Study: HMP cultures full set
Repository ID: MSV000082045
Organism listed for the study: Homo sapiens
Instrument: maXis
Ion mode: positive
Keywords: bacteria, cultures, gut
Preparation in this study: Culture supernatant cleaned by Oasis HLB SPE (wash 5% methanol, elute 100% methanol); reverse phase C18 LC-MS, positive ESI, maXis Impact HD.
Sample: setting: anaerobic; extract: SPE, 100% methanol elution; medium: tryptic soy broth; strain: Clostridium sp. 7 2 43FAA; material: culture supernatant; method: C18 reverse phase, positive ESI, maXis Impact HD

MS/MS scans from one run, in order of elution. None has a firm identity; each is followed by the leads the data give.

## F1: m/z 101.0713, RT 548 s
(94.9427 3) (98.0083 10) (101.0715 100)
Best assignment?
Best ion formula, uncertain: C4H9N2O+.

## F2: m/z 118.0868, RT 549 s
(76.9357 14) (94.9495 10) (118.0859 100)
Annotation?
Best ion formula, uncertain: C5H12NO2+. This scan alone may not settle the call.

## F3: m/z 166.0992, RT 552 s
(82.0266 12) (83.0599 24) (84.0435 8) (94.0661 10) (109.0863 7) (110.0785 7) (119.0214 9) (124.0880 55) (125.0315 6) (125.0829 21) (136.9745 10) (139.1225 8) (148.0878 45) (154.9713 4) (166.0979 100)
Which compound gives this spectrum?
Precursor loses H2O to 148.0878, C2H2O to 124.0880. By mass alone: 94.0661 C6H8N+. No confident formula. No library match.

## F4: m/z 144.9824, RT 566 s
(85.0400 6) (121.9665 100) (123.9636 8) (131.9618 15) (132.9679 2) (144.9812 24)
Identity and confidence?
Likely inorganic or metal-containing ion. Confidence 0.80.

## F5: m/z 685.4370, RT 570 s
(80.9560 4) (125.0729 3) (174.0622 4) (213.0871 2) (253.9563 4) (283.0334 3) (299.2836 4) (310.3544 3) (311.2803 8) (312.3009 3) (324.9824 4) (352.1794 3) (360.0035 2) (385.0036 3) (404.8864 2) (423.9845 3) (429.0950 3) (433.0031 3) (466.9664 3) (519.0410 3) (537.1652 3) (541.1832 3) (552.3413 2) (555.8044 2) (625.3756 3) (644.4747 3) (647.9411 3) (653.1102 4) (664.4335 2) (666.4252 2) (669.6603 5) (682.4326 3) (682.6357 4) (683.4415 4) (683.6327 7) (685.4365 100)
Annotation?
Best ion formula, uncertain: C42H63NaO4P+. This scan alone may not settle the call.

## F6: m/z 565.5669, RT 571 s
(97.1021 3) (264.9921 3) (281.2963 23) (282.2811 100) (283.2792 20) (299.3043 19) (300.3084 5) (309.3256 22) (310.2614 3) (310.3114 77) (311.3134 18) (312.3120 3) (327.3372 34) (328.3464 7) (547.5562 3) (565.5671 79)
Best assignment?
Composition C36H73N2O2+; not identified further. Confidence 1.00.
Assigned peaks: 281.2963 C18H37N2+ | 299.3043 C18H39N2O+ | 309.3256 C20H41N2+ | 310.3114 C20H40NO+ | 327.3372 C20H43N2O+ | 565.5671 C36H73N2O2+ (precursor)

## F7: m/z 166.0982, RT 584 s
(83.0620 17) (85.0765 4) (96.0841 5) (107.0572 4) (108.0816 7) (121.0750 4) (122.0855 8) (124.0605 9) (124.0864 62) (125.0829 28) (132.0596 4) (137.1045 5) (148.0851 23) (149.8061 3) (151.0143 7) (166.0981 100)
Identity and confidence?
Ion C8H12N3O+, likely [M+H]+ of C8H11N3O; structure open. This scan alone may not settle the call. Confidence 0.72.
Assigned peaks: 85.0765 C4H9N2+ loss of C4H3NO | 108.0816 C7H10N+ loss of CH2N2O | 121.0750 C7H9N2+ loss of CH3NO | 124.0864 C6H10N3+ loss of C2H2O | 166.0981 C8H12N3O+ (precursor)
Possible structures for C8H11N3O [M+H]+ (probability): N-(2,5-dimethylpyrimidin-4-yl)acetamide, CC(=O)Nc1nc(C)ncc1C (in silico) (0.06) | CC(=O)Nc1cnc(C)nc1C (in silico) (0.03) | CC(=O)Nc1nc(C)cnc1C (in silico) (0.03) | not listed (0.88)

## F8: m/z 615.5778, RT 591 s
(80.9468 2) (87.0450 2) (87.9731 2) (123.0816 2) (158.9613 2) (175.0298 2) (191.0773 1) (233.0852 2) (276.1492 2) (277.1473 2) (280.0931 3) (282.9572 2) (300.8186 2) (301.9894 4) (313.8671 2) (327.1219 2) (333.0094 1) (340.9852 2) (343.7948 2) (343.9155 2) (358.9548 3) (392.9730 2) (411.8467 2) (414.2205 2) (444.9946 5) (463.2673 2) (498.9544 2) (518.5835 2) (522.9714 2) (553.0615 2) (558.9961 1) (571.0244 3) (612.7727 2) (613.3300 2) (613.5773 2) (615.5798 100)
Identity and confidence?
Composition C38H76N2NaO2+; not identified further. This ion alone may not settle the call.

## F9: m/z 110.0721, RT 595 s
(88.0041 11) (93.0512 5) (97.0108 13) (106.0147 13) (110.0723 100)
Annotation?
Composition C5H8N3+; not identified further. This scan alone may not settle the call.

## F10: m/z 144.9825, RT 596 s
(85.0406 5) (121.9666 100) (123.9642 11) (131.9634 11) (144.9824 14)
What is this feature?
Likely inorganic or metal-containing ion. Confidence 0.80.

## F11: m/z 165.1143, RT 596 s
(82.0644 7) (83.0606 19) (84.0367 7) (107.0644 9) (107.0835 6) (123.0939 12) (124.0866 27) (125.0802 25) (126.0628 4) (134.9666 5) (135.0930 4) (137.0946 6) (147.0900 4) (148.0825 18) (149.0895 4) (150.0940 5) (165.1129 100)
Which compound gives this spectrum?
Best ion formula, uncertain: C8H13N4+. This scan alone may not settle the call.

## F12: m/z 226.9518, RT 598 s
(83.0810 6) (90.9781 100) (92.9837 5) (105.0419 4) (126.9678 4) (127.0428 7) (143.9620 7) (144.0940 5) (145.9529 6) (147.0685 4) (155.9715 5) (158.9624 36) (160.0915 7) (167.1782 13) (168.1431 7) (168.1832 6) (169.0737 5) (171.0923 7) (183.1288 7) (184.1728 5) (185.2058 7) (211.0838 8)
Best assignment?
Likely salt cluster ion: C3HO4F3Na3+. This scan alone may not settle the call. Confidence 0.95.

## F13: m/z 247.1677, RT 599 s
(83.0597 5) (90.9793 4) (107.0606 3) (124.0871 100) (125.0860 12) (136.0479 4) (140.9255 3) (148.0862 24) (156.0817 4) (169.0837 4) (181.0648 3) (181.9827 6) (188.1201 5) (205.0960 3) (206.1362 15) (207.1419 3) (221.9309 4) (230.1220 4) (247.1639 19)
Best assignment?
Best ion formula, uncertain: C12H19N6+. This scan alone may not settle the call. Confidence 0.87.
Assigned peaks: 83.0597 C4H7N2+ | 124.0871 C6H10N3+ | 148.0862 C8H10N3+ loss of C4H9N3 | 247.1639 C12H19N6+ (precursor)

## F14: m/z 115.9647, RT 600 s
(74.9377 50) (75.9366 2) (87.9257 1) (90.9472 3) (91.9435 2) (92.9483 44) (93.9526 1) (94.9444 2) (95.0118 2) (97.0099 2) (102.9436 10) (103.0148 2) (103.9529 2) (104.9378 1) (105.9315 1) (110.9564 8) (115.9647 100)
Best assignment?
Likely inorganic or metal-containing ion. Confidence 0.80.

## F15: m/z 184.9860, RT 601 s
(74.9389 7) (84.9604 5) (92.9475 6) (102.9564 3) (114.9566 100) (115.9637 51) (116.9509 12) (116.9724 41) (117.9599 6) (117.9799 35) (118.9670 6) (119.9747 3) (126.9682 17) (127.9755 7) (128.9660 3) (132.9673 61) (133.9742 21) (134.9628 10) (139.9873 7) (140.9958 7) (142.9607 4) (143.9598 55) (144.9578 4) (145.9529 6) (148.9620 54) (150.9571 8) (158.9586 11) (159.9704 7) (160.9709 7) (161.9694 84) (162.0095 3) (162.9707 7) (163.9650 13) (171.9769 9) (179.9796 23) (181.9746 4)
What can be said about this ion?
Likely inorganic or metal-containing ion. Confidence 0.80.

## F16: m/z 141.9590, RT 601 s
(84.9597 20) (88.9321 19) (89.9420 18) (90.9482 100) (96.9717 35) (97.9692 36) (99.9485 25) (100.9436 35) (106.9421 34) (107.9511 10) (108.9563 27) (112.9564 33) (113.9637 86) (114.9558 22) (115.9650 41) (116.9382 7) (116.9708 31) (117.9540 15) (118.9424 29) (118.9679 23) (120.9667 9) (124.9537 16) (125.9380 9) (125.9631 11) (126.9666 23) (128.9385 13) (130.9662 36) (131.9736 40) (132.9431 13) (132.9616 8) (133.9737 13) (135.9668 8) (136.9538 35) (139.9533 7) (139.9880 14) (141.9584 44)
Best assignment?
Likely inorganic or metal-containing ion. This scan alone may not settle the call. Confidence 0.78.
